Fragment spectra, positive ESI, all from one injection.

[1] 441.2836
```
m/z 289.1795 I 100.0
m/z 387.2529 I 92.1 (C24H35O4+ (3 H2O lost))
m/z 95.0855 I 78.5 (C7H11+)
m/z 81.0700 I 76.5 (C6H9+)
m/z 369.2422 I 73.3 (C24H33O3+ (H8O4 lost))
m/z 133.1012 I 57.4 (C10H13+)
m/z 107.0855 I 56.5 (C8H11+)
m/z 217.1226 I 55.6 (C14H17O2+)
m/z 109.1012 I 51.8 (C8H13+)
m/z 93.0699 I 49.8 (C7H9+)
```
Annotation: Ion C24H41O7+, likely [M+H]+ of C24H40O7; structure open. Confidence 0.87. Eluted at 326 s.

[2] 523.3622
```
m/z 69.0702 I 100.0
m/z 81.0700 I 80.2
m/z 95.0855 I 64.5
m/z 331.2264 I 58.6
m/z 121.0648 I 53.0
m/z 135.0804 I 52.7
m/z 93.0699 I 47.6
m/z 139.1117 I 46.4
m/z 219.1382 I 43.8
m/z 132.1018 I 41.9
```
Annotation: Small ions: 95.0855 C7H11+, 93.0699 C7H9+, 81.0700 C6H9+, 69.0702 C5H9+. Eluted at 321 s.

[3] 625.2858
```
m/z 445.3135 I 100.0
m/z 527.3192 I 61.7 (C26H48NaO9+ (H2O4S lost))
m/z 446.3169 I 10.7
m/z 89.0597 I 9.3 (C4H9O2+)
m/z 528.3229 I 9.2
m/z 545.3296 I 9.0 (C26H50NaO10+ (SO3 lost))
m/z 133.0861 I 5.4 (C6H13O3+)
m/z 81.0701 I 4.8 (C6H9+)
m/z 95.0855 I 4.2 (C7H11+)
m/z 199.1328 I 3.7
```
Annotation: Ion C26H50NaO13S+, likely [M+Na]+ of C26H50O13S; structure open. This ion alone may not settle the call. Confidence 0.88. Eluted at 321 s.

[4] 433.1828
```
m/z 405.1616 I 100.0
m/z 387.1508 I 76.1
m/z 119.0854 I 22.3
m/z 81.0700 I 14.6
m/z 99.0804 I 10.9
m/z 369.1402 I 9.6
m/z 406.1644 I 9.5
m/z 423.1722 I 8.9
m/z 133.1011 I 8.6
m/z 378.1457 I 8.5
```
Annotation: Small ions: 133.1011 C10H13+, 119.0854 C9H11+, 81.0700 C6H9+. Eluted at 331 s.

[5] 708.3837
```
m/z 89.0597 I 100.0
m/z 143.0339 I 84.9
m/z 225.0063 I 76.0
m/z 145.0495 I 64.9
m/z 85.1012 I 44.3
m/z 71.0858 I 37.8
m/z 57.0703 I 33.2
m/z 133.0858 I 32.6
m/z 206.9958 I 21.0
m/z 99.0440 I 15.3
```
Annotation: Small ions: 89.0597 C4H9O2+, 85.1012 C6H13+, 71.0858 C5H11+, 57.0703 C4H9+. Eluted at 323 s.

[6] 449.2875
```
m/z 449.2877 I 100.0 (precursor)
m/z 133.0648 I 33.8 (C9H9O+)
m/z 395.2952 I 31.7
m/z 413.3066 I 26.8
m/z 376.1941 I 17.5
m/z 147.1169 I 14.1 (C11H15+)
m/z 81.0700 I 11.0 (C6H9+)
m/z 97.1012 I 9.6 (C7H13+)
m/z 119.0855 I 9.6 (C9H11+)
m/z 95.0854 I 9.2 (C7H11+)
```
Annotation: Ion formula probably C26H41O6+. A better scan would help confirm this. Confidence 0.63. Eluted at 328 s.
Ranked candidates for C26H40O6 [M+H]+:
- CC(=O)OC1CC2CC(O)CCC2(C)C2CC(=O)C3(C)C(C(C)CCC(=O)O)CCC3C12 (0.14)
- CC(=O)OC1CCC2(C)C(C1)CC(O)C1C2CC(=O)C2(C)C(C(C)CCC(=O)O)CCC12 (in silico) (0.04)
- not listed (0.82)

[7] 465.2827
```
m/z 465.2824 I 100.0 (precursor)
m/z 419.1677 I 31.1
m/z 81.0700 I 30.3 (C6H9+)
m/z 57.0339 I 26.1 (C3H5O+)
m/z 95.0854 I 24.5 (C7H11+)
m/z 85.0285 I 22.4 (C4H5O2+)
m/z 93.0699 I 21.2 (C7H9+)
m/z 119.0855 I 21.0 (C9H11+)
m/z 67.0546 I 16.5 (C5H7+)
m/z 133.1013 I 15.0 (C10H13+)
```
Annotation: Ion formula probably C24H42NaO7+. This ion alone may not settle the call. Confidence 0.59. Eluted at 329 s.

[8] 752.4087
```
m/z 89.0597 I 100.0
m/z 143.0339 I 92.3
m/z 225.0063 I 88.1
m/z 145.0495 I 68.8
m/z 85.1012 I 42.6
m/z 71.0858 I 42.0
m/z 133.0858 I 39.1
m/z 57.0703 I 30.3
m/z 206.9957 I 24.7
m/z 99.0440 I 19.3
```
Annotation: Small ions: 89.0597 C4H9O2+, 85.1012 C6H13+, 71.0858 C5H11+, 57.0703 C4H9+. Eluted at 323 s.

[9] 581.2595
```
m/z 401.2874 I 100.0
m/z 483.2929 I 73.8 (C24H44NaO8+ (H2O4S lost))
m/z 301.1542 I 16.3
m/z 501.3037 I 9.3 (C24H46NaO9+ (SO3 lost))
m/z 402.2905 I 8.6
m/z 484.2968 I 8.3
m/z 293.1125 I 6.9
m/z 455.2978 I 5.7 (C23H44NaO7+)
m/z 89.0598 I 4.4 (C4H9O2+)
m/z 81.0700 I 3.9
```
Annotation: Ion formula probably C24H46NaO12S+. Confidence 0.74. Eluted at 317 s.

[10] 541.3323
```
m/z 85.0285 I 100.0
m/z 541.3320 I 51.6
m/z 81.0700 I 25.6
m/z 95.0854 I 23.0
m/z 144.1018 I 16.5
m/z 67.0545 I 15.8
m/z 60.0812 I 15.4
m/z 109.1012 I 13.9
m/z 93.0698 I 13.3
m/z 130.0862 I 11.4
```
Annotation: Small ions: 109.1012 C8H13+, 95.0854 C7H11+, 93.0698 C7H9+, 85.0285 C4H5O2+, 81.0700 C6H9+, 67.0545 C5H7+, 60.0812 C3H10N+. Tentative formulas, best first: C24H49N2O11+ (100% of fragment height). Eluted at 323 s.

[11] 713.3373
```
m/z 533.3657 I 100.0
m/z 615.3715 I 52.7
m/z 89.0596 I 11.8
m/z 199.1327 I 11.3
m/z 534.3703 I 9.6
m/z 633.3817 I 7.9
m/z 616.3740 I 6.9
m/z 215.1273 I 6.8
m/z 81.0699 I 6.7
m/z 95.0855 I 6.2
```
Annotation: Small ions: 95.0855 C7H11+, 89.0596 C4H9O2+, 81.0699 C6H9+. Eluted at 323 s.

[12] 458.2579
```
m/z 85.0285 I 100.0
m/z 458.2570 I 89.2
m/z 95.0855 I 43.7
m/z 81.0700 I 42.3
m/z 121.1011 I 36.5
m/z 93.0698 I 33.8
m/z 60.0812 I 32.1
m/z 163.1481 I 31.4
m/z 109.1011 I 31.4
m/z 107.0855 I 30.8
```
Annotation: Tentatively the lipid LPG 14:0 (C20H41O9P, [M+H]+). The selected precursor is its M+1 isotope peak. Confidence 0.54. Eluted at 325 s.

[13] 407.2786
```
m/z 149.1325 I 100.0 (C11H17+)
m/z 107.0855 I 45.0 (C8H11+)
m/z 93.0698 I 39.6 (C7H9+)
m/z 309.2568 I 35.9 (C23H33+ (CH6O5 lost))
m/z 81.0700 I 29.4 (C6H9+)
m/z 355.2631 I 27.1
m/z 121.1011 I 24.7
m/z 373.2736 I 23.8
m/z 150.1358 I 21.3
m/z 79.0543 I 16.0 (C6H7+)
```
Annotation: Ion C24H39O5+, likely [M+H]+ of C24H38O5; structure open. Confidence 0.84. Eluted at 322 s.

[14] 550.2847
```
m/z 173.1325 I 100.0 (C13H17+)
m/z 131.0855 I 28.7 (C10H11+)
m/z 145.1011 I 23.7 (C11H13+)
m/z 117.0698 I 20.7 (C9H9+)
m/z 233.1535 I 9.9 (C15H21O2+)
m/z 67.0545 I 8.6 (C5H7+)
m/z 95.0855 I 7.2 (C7H11+)
m/z 79.0544 I 6.8 (C6H7+)
m/z 91.0542 I 6.8 (C7H7+)
m/z 119.0855 I 6.5 (C9H11+)
```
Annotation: Ion C25H44NO12+, likely [M+NH4]+ of C25H40O12; structure open. Confidence 0.79. Eluted at 321 s.

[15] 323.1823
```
m/z 323.1827 I 100.0 (precursor)
m/z 263.1615 I 44.3 (C14H24NaO3+ (C2H4O2 lost))
m/z 163.1482 I 22.3 (C12H19+)
m/z 181.1587 I 17.6 (C12H21O+)
m/z 81.0700 I 14.6 (C6H9+)
m/z 99.0805 I 9.1 (C6H11O+)
m/z 203.1408 I 8.9 (C12H20NaO+)
m/z 107.0855 I 8.4 (C8H11+)
m/z 123.1168 I 6.9 (C9H15+)
m/z 85.0649 I 6.3 (C5H9O+)
```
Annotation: Ion C16H28NaO5+, likely [M+Na]+ of C16H28O5; structure open. Confidence 0.77. Eluted at 327 s.

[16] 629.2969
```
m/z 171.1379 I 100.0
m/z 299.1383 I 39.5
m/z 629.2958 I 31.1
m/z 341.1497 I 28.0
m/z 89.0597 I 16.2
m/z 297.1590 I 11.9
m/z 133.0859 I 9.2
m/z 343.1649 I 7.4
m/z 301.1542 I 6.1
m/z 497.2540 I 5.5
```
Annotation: Small ions: 89.0597 C4H9O2+. Eluted at 315 s.

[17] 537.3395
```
m/z 537.3394 I 100.0 (precursor)
m/z 81.0700 I 35.8 (C6H9+)
m/z 95.0855 I 29.0 (C7H11+)
m/z 93.0698 I 23.7 (C7H9+)
m/z 119.0855 I 21.6 (C9H11+)
m/z 107.0856 I 21.6 (C8H11+)
m/z 133.1009 I 18.9 (C10H13+)
m/z 145.1013 I 18.9 (C11H13+)
m/z 131.0855 I 18.2 (C10H11+)
m/z 67.0546 I 16.0 (C5H7+)
```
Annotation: Ion formula probably C30H49O8+. Confidence 0.52. Eluted at 329 s.
Ranked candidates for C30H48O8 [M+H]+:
- Pladienolide B, CCC(O)C(C)C1OC1CC(C)C=CC=C(C)C1OC(=O)CC(O)CCC(C)(O)C(OC(C)=O)C=CC1C (0.32)
- CCC(O)C(C)C1OC1CC(C)C=CC=C(C)C1OC(=O)CC(O)CCC(C)(O)C(CC(=O)O)C=CC1C (0.04)
- not listed (0.64)

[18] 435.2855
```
m/z 139.0502 I 100.0 (C6H7N2O2+)
m/z 435.2852 I 74.3 (precursor)
m/z 121.0396 I 24.2 (C6H5N2O+)
m/z 417.2741 I 17.9 (C24H37N2O4+ (H2O lost))
m/z 121.1011 I 14.8
m/z 95.0855 I 14.0 (C7H11+)
m/z 81.0700 I 13.9 (C6H9+)
m/z 69.0338 I 13.8 (C4H5O+)
m/z 139.1116 I 10.9 (C9H15O+)
m/z 93.0699 I 8.6 (C7H9+)
```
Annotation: Ion C24H39N2O5+, likely [M+H]+ of C24H38N2O5; structure open. Confidence 0.86. Eluted at 315 s.

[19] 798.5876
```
m/z 373.2739 I 100.0 (C24H37O3+)
m/z 355.2634 I 90.6 (C24H35O2+)
m/z 391.2845 I 89.0 (C24H39O4+)
m/z 337.2523 I 32.2 (C24H33O+)
m/z 356.2664 I 10.0
m/z 374.2775 I 9.2
m/z 392.2875 I 9.1
m/z 319.2415 I 6.6 (C24H31+)
m/z 408.3119 I 5.5 (C24H42NO4+)
m/z 159.1170 I 5.2 (C12H15+)
```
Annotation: Ion formula probably C48H80NO8+. This ion alone may not settle the call. Confidence 0.79. Eluted at 320 s.

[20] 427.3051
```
m/z 81.0700 I 100.0 (C6H9+)
m/z 95.0855 I 76.2 (C7H11+)
m/z 121.1012 I 74.6
m/z 263.1637 I 71.5
m/z 99.0804 I 64.7 (C6H11O+)
m/z 93.0698 I 56.5 (C7H9+)
m/z 235.1692 I 40.8 (C15H23O2+)
m/z 107.0855 I 40.6 (C8H11+)
m/z 109.1012 I 40.2 (C8H13+)
m/z 119.0855 I 37.4 (C9H11+)
```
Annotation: Ion C24H43O6+, likely [M+H]+ of C24H42O6; structure open. Confidence 0.75. Eluted at 318 s.

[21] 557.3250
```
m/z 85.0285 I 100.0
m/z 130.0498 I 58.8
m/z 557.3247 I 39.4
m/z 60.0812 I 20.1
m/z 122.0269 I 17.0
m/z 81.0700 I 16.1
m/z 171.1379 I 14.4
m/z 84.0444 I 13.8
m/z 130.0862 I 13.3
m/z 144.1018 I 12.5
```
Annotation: Small ions: 130.0498 C5H8NO3+, 85.0285 C4H5O2+, 84.0444 C4H6NO+, 81.0700 C6H9+, 60.0812 C3H10N+. Tentative formulas, best first: C28H49N2O7S+ (100% of fragment height). Eluted at 315 s.

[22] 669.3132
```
m/z 489.3397 I 100.0
m/z 571.3452 I 54.8 (C28H52NaO10+ (H2O4S lost))
m/z 490.3421 I 11.5
m/z 589.3564 I 9.0 (C28H54NaO11+ (SO3 lost))
m/z 89.0598 I 7.0 (C4H9O2+)
m/z 572.3492 I 6.4
m/z 133.0862 I 3.4
m/z 543.3507 I 3.3
m/z 199.1331 I 3.1
m/z 349.1836 I 2.8
```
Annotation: Ion formula probably C28H54NaO14S+. Confidence 0.51. Eluted at 321 s.

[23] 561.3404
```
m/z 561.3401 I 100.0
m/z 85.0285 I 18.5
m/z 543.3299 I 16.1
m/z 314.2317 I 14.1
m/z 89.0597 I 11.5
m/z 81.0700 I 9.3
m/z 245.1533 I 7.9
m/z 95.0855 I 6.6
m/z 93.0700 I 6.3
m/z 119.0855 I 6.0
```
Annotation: Losses from the precursor: H2O to 543.3299. Small ions: 119.0855 C9H11+, 95.0855 C7H11+, 93.0700 C7H9+, 89.0597 C4H9O2+, 85.0285 C4H5O2+, 81.0700 C6H9+. Tentative formulas, best first: C27H49N2O10+ (100% of fragment height). Eluted at 317 s.

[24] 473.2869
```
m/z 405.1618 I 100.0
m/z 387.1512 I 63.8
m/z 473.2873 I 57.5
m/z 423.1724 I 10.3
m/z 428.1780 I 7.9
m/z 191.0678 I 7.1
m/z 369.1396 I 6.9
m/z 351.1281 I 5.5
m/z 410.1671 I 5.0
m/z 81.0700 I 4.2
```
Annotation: Ion formula C26H42NaO6+; adduct and structure open. This ion alone may not settle the call. Much of the strong signal is not assigned to this ion. Eluted at 332 s.

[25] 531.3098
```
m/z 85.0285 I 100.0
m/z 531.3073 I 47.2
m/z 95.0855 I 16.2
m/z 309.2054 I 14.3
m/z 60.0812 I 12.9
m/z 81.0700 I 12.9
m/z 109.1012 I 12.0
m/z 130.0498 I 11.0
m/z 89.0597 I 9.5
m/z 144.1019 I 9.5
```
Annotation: Small ions: 130.0498 C5H8NO3+, 109.1012 C8H13+, 95.0855 C7H11+, 89.0597 C4H9O2+, 85.0285 C4H5O2+, 81.0700 C6H9+, 60.0812 C3H10N+. Tentative formulas, best first: C26H47N2O7S+ (100% of fragment height). Eluted at 315 s.

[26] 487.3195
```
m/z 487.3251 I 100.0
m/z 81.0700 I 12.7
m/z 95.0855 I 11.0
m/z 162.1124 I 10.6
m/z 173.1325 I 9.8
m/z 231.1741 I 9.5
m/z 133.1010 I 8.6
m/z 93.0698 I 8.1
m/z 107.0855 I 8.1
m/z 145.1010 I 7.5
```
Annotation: Small ions: 173.1325 C13H17+, 145.1010 C11H13+, 133.1010 C10H13+, 107.0855 C8H11+, 95.0855 C7H11+, 93.0698 C7H9+, 81.0700 C6H9+. Tentative formulas, best first: C25H47N2O5S+ (96% of fragment height). Eluted at 332 s.

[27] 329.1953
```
m/z 149.1325 I 100.0 (C11H17+)
m/z 107.0855 I 71.3 (C8H11+)
m/z 93.0699 I 49.5 (C7H9+)
m/z 79.0544 I 26.8 (C6H7+)
m/z 121.1012 I 24.6
m/z 81.0700 I 10.7 (C6H9+)
m/z 69.0702 I 8.5 (C5H9+)
m/z 55.0547 I 7.3 (C4H7+)
m/z 150.1358 I 6.1
m/z 83.0856 I 6.0 (C6H11+)
```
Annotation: Ion C17H29O6+, likely [M+H]+ of C17H28O6; structure open. Class: Carboxylic acids and derivatives. Confidence 0.88. Eluted at 330 s.

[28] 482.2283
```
m/z 301.1539 I 100.0 (C17H21N2O3+)
m/z 289.1541 I 88.9 (C16H21N2O3+)
m/z 194.0811 I 39.3 (C10H12NO3+)
m/z 152.0705 I 29.5 (C8H10NO2+)
m/z 229.1337 I 15.3 (C14H17N2O+)
m/z 162.1125 I 10.4 (C7H16NO3+)
m/z 81.0700 I 9.0 (C6H9+)
m/z 95.0855 I 7.3 (C7H11+)
m/z 302.1569 I 6.5
m/z 93.0699 I 5.2 (C7H9+)
```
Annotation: Ion C26H32N3O6+, likely [M+H]+ of C26H31N3O6; structure open. A better scan would help confirm this. Confidence 0.81. Eluted at 317 s.

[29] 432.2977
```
m/z 136.0618 I 100.0 (C5H6N5+)
m/z 432.2967 I 26.4 (precursor)
m/z 405.1619 I 23.2
m/z 137.0458 I 17.4 (C5H5N4O+)
m/z 133.0648 I 13.4 (C9H9O+)
m/z 387.1509 I 11.9
m/z 81.0700 I 11.1 (C6H9+)
m/z 89.0597 I 9.8
m/z 95.0855 I 6.6 (C7H11+)
m/z 133.0859 I 6.5
```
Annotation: Ion formula probably C23H38N5O3+. A better scan would help confirm this. Confidence 0.76. Eluted at 322 s.

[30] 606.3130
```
m/z 271.1213 I 100.0 (C16H17NO3+•)
m/z 289.1316 I 50.5 (C16H19NO4+•)
m/z 583.2979 I 20.7
m/z 245.1422 I 19.9 (C15H19NO2+•)
m/z 565.2865 I 13.5 (C26H45O13+ (C2H3N lost))
m/z 253.1105 I 12.4 (C16H15NO2+•)
m/z 227.1317 I 8.2
m/z 243.1266 I 4.6
m/z 272.1249 I 4.5
m/z 229.1587 I 4.5 (C16H21O+)
```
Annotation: Ion formula probably C28H48NO13+. A better scan would help confirm this. Confidence 0.83. Eluted at 326 s.

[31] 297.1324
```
m/z 133.0648 I 100.0 (C9H9O+)
m/z 279.2310 I 14.2
m/z 95.0855 I 12.4 (C7H11+)
m/z 81.0700 I 12.4 (C6H9+)
m/z 67.0545 I 7.9 (C5H7+)
m/z 93.0699 I 7.3 (C7H9+)
m/z 109.1012 I 7.1 (C8H13+)
m/z 107.0855 I 7.0 (C8H11+)
m/z 121.1012 I 6.7
m/z 224.1248 I 6.5
```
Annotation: Ion C15H21O6+, likely [M+H]+ of C15H20O6; structure open. Confidence 0.73. Eluted at 314 s.

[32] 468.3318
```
m/z 81.0700 I 100.0 (C6H9+)
m/z 445.2261 I 76.3
m/z 93.0699 I 58.4 (C7H9+)
m/z 99.0804 I 57.8 (C6H11O+)
m/z 133.1011 I 55.7 (C10H13+)
m/z 95.0855 I 54.5 (C7H11+)
m/z 286.1920 I 50.0
m/z 107.0855 I 44.1 (C8H11+)
m/z 131.0855 I 41.7 (C10H11+)
m/z 119.0855 I 41.4 (C9H11+)
```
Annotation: Ion C26H46NO6+, likely [M+NH4]+ of C26H42O6; structure open. Confidence 0.84. Eluted at 329 s.

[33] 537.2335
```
m/z 439.2668 I 100.0 (C22H40NaO7+ (H2O4S lost))
m/z 357.2612 I 83.7 (C18H38NaO5+)
m/z 440.2698 I 11.1
m/z 411.2719 I 8.6 (C21H40NaO6+)
m/z 457.2765 I 7.6 (C22H42NaO8+ (SO3 lost))
m/z 111.0784 I 7.3 (C5H12NaO+)
m/z 358.2650 I 7.1
m/z 95.0836 I 7.0
m/z 81.0683 I 6.8
m/z 145.0991 I 5.7
```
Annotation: Ion C22H42NaO11S+, likely [M+Na]+ of C22H42O11S; structure open. Class: Fatty Acyls. Confidence 0.73. Eluted at 315 s.
Ranked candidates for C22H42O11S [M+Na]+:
- CCCCCCCCCCOCCOCCOCCOCCOC(=O)CC(C(=O)O)S(=O)(=O)O (in silico) (0.10)
- CCCCCCCCCCOCCOCCOCCOCCOC(=O)C(CC(=O)O)S(=O)(=O)O (in silico) (0.06)
- O=C(CC(C(=O)O)S(=O)(=O)O)OCCCCCCCCCCCCOCCOCCOCCO (0.04)
- not listed (0.80)

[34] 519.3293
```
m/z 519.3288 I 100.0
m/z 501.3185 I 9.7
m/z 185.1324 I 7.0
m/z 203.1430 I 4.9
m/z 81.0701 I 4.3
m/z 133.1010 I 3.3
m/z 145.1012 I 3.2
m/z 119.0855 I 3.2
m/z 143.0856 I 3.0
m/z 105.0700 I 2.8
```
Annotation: Losses from the precursor: H2O to 501.3185. Tentative formulas, best first: C30H47O7+ (100% of fragment height). If right, neutral C30H46O7, [M+H]+. If C30H47O7+: peaks explained: 501.3185 C30H45O6+, 203.1430 C14H19O+, 185.1324 C14H17+, 145.1012 C11H13+, 143.0856 C11H11+, 133.1010 C10H13+, 119.0855 C9H11+, 105.0700 C8H9+, 81.0701 C6H9+. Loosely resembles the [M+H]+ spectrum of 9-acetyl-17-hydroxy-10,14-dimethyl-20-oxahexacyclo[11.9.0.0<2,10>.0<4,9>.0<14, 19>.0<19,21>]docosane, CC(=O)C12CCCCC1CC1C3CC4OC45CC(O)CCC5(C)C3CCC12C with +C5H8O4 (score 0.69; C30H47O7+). Eluted at 314 s.

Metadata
Sample origin: Homo sapiens
Acquired on: Q Exactive
Study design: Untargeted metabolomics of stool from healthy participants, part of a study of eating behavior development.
Method: C18 RP-UHPLC, Q Exactive, positive mode
Extract: ethanol-water (9:1)
Material: stool
Clinical group: healthy
Study: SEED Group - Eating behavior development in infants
